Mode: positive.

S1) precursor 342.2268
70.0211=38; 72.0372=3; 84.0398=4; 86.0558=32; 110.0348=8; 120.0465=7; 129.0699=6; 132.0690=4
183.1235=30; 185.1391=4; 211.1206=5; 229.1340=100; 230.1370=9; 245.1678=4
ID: Fragments with one fitting formula: 129.0699 C10H9+, 110.0348 C4H4N3O+. Retention 2.7 min.

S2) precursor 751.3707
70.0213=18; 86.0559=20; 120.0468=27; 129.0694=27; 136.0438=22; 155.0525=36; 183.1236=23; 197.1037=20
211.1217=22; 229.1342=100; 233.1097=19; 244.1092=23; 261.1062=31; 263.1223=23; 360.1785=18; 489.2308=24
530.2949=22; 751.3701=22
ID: Fragments with one fitting formula: 129.0694 C10H9+. Retention 3.1 min.

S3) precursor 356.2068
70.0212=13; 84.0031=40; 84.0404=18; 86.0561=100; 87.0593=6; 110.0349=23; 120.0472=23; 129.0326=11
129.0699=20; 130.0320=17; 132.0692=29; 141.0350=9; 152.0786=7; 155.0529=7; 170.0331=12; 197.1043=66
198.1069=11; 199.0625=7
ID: Fragments with one fitting formula: 129.0699 C10H9+, 110.0349 C4H4N3O+. Retention 3.1 min.

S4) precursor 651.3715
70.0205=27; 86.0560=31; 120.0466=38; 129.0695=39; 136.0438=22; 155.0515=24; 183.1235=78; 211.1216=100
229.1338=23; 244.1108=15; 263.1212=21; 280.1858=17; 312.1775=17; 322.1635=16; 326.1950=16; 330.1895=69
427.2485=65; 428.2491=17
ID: Fragments with one fitting formula: 129.0695 C10H9+. Retention 3.2 min.

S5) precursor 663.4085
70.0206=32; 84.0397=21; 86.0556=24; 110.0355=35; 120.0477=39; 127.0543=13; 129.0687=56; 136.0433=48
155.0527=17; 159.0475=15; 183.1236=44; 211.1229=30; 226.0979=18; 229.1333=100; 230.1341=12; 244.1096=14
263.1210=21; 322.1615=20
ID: Fragments with one fitting formula: 127.0543 C10H7+. Retention 3.7 min.

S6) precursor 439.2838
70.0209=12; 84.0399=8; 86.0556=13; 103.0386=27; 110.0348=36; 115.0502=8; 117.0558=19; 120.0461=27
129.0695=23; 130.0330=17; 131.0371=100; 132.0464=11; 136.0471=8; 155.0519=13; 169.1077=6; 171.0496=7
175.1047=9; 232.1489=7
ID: Fragments with one fitting formula: 169.1077 C7H13N4O+, 129.0695 C10H9+, 115.0502 C4H7N2O2+, 110.0348 C4H4N3O+, 103.0386 C4H7O3+. Retention 3.7 min.

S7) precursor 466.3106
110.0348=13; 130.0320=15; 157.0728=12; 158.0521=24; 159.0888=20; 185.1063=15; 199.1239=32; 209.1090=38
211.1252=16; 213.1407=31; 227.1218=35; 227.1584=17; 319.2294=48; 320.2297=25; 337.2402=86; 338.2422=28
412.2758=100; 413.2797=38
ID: Fragments with one fitting formula: 110.0348 C4H4N3O+. Retention 3.8 min.

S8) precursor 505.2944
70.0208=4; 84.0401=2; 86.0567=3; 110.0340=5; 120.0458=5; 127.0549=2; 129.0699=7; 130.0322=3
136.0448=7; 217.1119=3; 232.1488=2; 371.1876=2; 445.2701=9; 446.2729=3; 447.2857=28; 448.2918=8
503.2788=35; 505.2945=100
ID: Fragments with one fitting formula: 129.0699 C10H9+, 127.0549 C10H7+. Retention 3.9 min.

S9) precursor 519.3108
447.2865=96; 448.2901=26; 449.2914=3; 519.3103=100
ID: Tentative composition C31H44NaO5+. This scan alone may not settle the call. Retention 4.0 min.
Peak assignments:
  447.2865 C28H40NaO3+ loss of C3H4O2
  519.3103 C31H44NaO5+ (precursor)

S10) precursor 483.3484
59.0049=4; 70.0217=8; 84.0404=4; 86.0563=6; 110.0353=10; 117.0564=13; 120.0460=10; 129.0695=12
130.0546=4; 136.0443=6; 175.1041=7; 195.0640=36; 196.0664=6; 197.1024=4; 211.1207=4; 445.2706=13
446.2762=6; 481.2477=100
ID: Tentative composition C31H47O4+. This scan alone may not settle the call. Much of the strong signal is not assigned to this ion. Retention 4.0 min.

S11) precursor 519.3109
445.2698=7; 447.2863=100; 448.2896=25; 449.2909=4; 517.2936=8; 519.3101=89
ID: Tentative composition C31H44NaO5+. This scan alone may not settle the call. Retention 4.0 min.
Peak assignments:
  445.2698 C28H38NaO3+ loss of C3H6O2
  447.2863 C28H40NaO3+ loss of C3H4O2
  519.3101 C31H44NaO5+ (precursor)

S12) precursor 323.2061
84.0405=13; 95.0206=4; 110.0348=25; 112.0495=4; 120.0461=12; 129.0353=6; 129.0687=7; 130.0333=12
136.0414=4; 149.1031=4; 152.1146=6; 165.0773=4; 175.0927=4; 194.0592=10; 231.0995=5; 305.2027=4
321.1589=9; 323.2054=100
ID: Fragments with one fitting formula: 110.0348 C4H4N3O+. Retention 4.1 min.

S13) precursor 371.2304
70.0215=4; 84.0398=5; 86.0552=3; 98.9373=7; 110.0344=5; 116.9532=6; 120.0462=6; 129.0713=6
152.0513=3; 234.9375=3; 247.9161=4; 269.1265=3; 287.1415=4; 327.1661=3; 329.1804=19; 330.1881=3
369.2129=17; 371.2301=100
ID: Fragments with one fitting formula: 110.0344 C4H4N3O+. Retention 4.2 min.

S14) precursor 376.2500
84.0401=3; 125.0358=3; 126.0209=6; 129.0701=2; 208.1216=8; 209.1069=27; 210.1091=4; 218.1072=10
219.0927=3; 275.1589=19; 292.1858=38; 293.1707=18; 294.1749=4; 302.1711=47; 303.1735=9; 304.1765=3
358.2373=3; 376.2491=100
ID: Fragments with one fitting formula: 129.0701 C10H9+. Retention 4.4 min.

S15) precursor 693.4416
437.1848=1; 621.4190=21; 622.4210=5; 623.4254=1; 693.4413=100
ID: Likely CCCCCCCCCCOCCOCCOCCOCCOCCOCCOCCOCCOCCOCCOCCC(=O)O or a close isomer (C33H66O13, [M+Na]+). Retention 4.6 min.

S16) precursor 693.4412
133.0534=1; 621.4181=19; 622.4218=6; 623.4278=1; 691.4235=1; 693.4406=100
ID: Likely CCCCCCCCCCOCCOCCOCCOCCOCCOCCOCCOCCOCCOCCOCCC(=O)O or a close isomer (C33H66O13, [M+Na]+). Retention 4.6 min.

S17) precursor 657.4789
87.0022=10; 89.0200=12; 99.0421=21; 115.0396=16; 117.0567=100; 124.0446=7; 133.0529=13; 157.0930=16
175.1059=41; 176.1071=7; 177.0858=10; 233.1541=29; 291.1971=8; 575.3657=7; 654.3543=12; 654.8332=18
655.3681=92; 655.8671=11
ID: Fragments with one fitting formula: 115.0396 C5H7O3+. Retention 4.6 min.

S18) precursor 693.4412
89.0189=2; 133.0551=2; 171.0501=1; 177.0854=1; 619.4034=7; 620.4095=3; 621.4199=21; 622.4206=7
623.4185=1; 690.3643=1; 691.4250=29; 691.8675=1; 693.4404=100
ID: Tentative composition C33H66NaO13+. Retention 4.6 min.

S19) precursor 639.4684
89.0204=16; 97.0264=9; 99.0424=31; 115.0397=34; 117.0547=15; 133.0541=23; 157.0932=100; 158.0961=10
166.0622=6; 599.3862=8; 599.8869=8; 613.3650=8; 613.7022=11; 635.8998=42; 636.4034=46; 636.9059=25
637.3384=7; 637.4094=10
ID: Fragments with one fitting formula: 117.0547 C5H9O3+, 115.0397 C5H7O3+. Retention 5.3 min.

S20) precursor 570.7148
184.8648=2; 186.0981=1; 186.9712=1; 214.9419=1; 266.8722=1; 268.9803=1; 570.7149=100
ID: Reads as inorganic or metal-containing ion. This scan alone may not settle the call. Retention 7.2 min.

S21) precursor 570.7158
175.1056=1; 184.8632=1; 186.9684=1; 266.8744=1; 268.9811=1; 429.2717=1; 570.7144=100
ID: Reads as inorganic or metal-containing ion. Retention 7.2 min.

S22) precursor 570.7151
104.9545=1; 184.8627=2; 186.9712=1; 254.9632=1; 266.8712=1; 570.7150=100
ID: Reads as inorganic or metal-containing ion. Retention 7.2 min.

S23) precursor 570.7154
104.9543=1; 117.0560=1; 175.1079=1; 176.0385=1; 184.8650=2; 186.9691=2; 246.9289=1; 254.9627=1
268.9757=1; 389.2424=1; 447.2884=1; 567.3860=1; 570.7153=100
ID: Reads as inorganic or metal-containing ion. Retention 7.3 min.

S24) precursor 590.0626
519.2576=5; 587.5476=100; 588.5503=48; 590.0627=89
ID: Reads as inorganic or metal-containing ion. This scan alone may not settle the call. Retention 7.3 min.

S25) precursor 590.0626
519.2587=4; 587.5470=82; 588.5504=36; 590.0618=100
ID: Reads as inorganic or metal-containing ion. This scan alone may not settle the call. Retention 7.3 min.

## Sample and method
Species: Paenibacillus
Mass spectrometer: impact HD
Study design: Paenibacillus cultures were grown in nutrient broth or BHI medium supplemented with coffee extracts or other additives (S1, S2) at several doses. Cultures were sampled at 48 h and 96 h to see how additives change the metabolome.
This injection: medium: Nutrient Broth; material: bacterial culture extract; treatment: no additive; time: 96 h
Data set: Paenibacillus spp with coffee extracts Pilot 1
Tags: Paenibacillus, Coffee
Repository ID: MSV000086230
